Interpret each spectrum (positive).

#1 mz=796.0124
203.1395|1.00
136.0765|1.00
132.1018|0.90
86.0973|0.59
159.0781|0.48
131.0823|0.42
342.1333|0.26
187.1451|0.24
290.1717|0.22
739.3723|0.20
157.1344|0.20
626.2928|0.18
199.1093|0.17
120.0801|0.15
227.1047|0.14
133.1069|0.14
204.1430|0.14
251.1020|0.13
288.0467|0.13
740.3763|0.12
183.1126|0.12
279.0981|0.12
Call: Fragments with one fitting formula: 132.1018 C6H14NO2+. No formula scored well. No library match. RT 254 s.

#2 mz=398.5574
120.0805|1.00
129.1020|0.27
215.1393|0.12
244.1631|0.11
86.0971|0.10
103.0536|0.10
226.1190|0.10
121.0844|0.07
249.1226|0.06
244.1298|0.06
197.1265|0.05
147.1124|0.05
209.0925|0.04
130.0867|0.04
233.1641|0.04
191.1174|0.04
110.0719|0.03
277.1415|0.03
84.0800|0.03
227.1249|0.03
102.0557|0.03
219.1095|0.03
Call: Fragments with one fitting formula: 103.0536 C8H7+, 86.0971 C5H12N+. No formula scored well. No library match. RT 219 s.

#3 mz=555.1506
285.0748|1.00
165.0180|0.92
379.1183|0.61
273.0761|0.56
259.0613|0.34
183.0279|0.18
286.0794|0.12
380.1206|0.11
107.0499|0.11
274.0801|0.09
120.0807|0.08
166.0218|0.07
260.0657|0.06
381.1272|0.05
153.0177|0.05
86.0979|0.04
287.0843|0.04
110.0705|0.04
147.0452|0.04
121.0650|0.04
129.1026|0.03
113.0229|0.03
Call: Precursor loses C6H8O6 to 379.1183. No formula scored well. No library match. RT 258 s.

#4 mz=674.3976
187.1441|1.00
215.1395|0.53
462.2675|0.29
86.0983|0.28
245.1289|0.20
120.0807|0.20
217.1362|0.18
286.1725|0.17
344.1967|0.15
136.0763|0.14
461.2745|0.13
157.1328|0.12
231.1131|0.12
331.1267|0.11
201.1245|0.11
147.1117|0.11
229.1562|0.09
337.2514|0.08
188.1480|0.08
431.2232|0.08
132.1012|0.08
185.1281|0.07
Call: No formula scored well. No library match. RT 250 s.

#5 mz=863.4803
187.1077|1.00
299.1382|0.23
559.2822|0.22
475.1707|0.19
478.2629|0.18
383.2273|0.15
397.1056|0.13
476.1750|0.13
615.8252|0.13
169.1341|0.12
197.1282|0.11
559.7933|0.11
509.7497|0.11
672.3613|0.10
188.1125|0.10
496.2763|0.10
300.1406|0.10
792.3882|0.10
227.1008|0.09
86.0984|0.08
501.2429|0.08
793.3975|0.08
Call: Fragments with one fitting formula: 169.1341 C9H17N2O+. No formula scored well. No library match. RT 247 s.

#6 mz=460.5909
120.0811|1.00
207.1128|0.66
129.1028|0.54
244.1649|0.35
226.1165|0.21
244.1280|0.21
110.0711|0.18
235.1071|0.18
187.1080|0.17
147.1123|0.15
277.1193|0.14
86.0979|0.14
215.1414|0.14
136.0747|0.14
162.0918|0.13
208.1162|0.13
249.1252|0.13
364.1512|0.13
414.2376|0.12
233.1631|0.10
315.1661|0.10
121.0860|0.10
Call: Fragments with one fitting formula: 110.0711 C5H8N3+. Possible markers: 110.0711 (histidine immonium). No formula scored well. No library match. RT 231 s.

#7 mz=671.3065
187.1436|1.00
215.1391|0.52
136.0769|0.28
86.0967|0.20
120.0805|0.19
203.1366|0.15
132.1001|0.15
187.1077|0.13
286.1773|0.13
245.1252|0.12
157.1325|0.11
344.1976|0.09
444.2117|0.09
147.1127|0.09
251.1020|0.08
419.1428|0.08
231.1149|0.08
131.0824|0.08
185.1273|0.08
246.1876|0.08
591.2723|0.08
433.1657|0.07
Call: Fragments with one fitting formula: 86.0967 C5H12N+. Possible markers: 86.0967 (leucine or isoleucine immonium). No formula scored well. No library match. RT 249 s.

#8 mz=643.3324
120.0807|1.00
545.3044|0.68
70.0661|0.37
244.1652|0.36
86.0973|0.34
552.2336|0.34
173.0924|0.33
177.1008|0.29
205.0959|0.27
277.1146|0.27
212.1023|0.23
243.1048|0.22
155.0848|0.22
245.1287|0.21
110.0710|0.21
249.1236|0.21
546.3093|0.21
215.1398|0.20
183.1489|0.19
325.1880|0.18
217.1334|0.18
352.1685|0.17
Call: Fragments with one fitting formula: 155.0848 C12H11+, 110.0710 C5H8N3+. Possible markers: 110.0710 (histidine immonium). No formula scored well. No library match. RT 259 s.

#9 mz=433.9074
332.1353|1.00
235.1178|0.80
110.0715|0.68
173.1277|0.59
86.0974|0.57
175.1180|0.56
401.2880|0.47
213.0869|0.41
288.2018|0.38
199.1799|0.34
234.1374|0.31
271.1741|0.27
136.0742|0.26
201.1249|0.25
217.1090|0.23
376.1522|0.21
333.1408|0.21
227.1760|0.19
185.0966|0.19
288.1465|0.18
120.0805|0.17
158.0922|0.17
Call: Fragments with one fitting formula: 158.0922 C6H12N3O2+. No formula scored well. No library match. RT 235 s.

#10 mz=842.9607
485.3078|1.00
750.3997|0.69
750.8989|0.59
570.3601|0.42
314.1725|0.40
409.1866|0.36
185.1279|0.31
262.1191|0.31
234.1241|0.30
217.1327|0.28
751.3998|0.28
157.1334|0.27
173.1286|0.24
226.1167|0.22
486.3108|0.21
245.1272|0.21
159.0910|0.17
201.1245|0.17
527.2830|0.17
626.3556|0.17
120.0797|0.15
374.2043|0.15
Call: Fragments with one fitting formula: 173.1286 C8H17N2O2+, 159.0910 C10H11N2+, 157.1334 C8H17N2O+. Possible markers: 159.0910 (tryptophan immonium). No formula scored well. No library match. RT 254 s.

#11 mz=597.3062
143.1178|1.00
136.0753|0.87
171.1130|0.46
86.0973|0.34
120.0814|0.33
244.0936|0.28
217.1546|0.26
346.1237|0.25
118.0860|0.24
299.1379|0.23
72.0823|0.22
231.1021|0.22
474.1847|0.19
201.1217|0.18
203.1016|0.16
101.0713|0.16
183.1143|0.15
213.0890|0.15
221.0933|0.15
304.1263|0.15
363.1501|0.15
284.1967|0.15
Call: Fragments with one fitting formula: 171.1130 C8H15N2O2+, 143.1178 C7H15N2O+, 118.0860 C5H12NO2+, 101.0713 C4H9N2O+. No formula scored well. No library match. RT 223 s.

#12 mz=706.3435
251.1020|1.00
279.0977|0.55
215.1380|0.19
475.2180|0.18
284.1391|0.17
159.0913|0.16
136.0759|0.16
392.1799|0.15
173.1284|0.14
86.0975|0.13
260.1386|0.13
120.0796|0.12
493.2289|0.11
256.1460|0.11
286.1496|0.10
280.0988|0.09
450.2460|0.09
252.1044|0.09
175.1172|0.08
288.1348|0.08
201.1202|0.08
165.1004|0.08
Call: Fragments with one fitting formula: 173.1284 C8H17N2O2+, 159.0913 C10H11N2+. Possible markers: 159.0913 (tryptophan immonium). No formula scored well. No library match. RT 262 s.

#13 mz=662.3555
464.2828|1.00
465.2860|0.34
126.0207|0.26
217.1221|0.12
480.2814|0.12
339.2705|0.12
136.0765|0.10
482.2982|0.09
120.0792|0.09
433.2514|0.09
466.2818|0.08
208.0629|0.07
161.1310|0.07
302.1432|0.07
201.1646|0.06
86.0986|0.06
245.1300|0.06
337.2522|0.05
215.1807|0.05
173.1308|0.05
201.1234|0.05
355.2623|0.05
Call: C32H56NO11S+; most likely C32H55NO11S as [M+H]+. No structure assigned. Likely class: Steroids and steroid derivatives. RT 242 s.
Peaks: 201.1646: C15H21+ | 208.0629: C7H14NO4S+ | 217.1221: C14H17O2+ | 337.2522: C24H33O+ | 339.2705: C21H39OS+ | 355.2623: C24H35O2+ | 464.2828: C26H42NO4S+ | 480.2814: C22H42NO10+
Chance of each structure for C32H55NO11S [M+H]+: CC(CCC(=O)NCCS(=O)(=O)O)C1CCC2C3C(O)CC4CC(OC5OC(CO)C(O)C(O)C5O)CCC4(C)C3CCC12C (in silico): 12% | CC(CCC(=O)NCCS(=O)(=O)O)C1CCC2C3CCC4CC(OC5OC(CO)C(O)C(O)C5O)CCC4(C)C3CC(O)C12C (in silico): 6% | other: 82%

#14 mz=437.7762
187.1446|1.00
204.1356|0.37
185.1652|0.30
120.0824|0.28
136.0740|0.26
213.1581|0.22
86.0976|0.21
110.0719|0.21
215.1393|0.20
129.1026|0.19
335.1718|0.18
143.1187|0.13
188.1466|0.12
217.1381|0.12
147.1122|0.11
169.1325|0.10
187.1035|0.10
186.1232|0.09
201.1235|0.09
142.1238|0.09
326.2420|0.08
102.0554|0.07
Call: Fragments with one fitting formula: 102.0554 C4H8NO2+. No formula scored well. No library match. RT 223 s.

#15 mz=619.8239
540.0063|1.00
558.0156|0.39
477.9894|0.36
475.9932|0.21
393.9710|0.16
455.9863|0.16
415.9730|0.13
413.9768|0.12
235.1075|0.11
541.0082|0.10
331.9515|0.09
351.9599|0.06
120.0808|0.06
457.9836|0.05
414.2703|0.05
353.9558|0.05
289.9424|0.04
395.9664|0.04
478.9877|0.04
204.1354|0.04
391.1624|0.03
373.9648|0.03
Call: Likely inorganic or metal-containing ion. RT 237 s.

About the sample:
Species: Mus musculus
Mass spectrometer: impact
Study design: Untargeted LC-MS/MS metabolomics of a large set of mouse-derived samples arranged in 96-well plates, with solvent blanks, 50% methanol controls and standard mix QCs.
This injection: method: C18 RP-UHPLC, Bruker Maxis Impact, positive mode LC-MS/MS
